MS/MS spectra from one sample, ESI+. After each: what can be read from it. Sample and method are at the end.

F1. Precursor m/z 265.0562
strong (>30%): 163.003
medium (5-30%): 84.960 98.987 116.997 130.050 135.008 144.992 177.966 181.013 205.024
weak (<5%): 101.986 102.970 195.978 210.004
Fragments with one fitting formula: 130.050 C5H8NO3+. Formula candidates: C10H9N4O5+, score 0.09. Retention time: 6 s.

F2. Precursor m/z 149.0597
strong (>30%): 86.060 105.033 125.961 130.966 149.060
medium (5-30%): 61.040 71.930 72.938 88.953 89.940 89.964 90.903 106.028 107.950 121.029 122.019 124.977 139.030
Ion C9H9O2+, likely [M+H]+ of C9H8O2; structure open. Retention time: 6 s.

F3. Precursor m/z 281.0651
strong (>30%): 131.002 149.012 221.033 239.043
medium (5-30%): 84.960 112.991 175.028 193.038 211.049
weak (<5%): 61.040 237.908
Likely metal adduct ion. (p = 0.64). Retention time: 10 s.

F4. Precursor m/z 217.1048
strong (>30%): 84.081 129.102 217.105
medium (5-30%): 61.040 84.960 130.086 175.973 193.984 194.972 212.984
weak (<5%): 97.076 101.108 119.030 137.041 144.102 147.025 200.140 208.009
Fragments with one fitting formula: 144.102 C7H14NO2+, 101.108 C5H13N2+, 97.076 C5H9N2+, 84.081 C5H10N+. Often a marker: 84.081 (lysine or pipecolate immonium); isomers are possible. Retention time: 13 s.

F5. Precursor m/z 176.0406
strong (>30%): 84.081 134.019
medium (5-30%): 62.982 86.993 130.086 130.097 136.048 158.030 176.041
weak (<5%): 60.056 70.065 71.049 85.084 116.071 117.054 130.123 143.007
Losses from the precursor: H2O to 158.030. Retention time: 18 s.

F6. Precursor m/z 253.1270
strong (>30%): 84.081 [C5H10N+] 86.060 [C4H8NO+] 114.066 [C4H8N3O+] 136.048 [C4H7N3NaO+] 137.071 [C7H9N2O+] 138.053 [C5H9NNaO2+] 140.068 [C5H11NNaO2+] 141.066 [C6H9N2O2+] 156.027 192.074 [C7H11N3NaO2+ loss of C2H7NO]
medium (5-30%): 104.071 [C4H10NO2+] 110.071 [C5H8N3+] 124.087 [C6H10N3+] 130.086 [C6H12NO2+] 140.043 [C3H7N3NaO2+] 148.961 154.047 [C5H9NNaO3+ loss of C4H9N3] 155.052
Ion formula probably C9H18N4NaO3+. Another ion of the same compound would help confirm this. (p = 0.75). Retention time: 19 s.

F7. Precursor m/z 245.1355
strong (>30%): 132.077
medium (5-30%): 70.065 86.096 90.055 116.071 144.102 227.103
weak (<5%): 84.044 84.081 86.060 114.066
Ion formula probably C10H22NaO5+. Another ion of the same compound would help confirm this. Much of the strong signal is not assigned to this ion. Retention time: 20 s.

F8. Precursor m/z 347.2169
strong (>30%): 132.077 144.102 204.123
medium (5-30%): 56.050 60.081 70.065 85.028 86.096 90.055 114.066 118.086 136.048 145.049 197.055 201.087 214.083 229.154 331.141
Fragments with one fitting formula: 145.049 C6H9O4+, 144.102 C7H14NO2+, 118.086 C5H12NO2+, 114.066 C4H8N3O+, 90.055 C3H8NO2+, 86.096 C5H12N+, 85.028 C4H5O2+, 70.065 C4H8N+, 60.081 C3H10N+, 56.050 C3H6N+. Often a marker: 85.028 (the acylcarnitine marker), 70.065 (proline immonium); isomers are possible. Retention time: 21 s.

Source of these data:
Sample origin: Homo sapiens
Acquired on: Q Exactive
Material: urine
Method: C18 RP-UHPLC, positive mode, Q Exactive
Study: IIN - Seed Urine Data
Tags: Urine, Diabetes, Human
Accession: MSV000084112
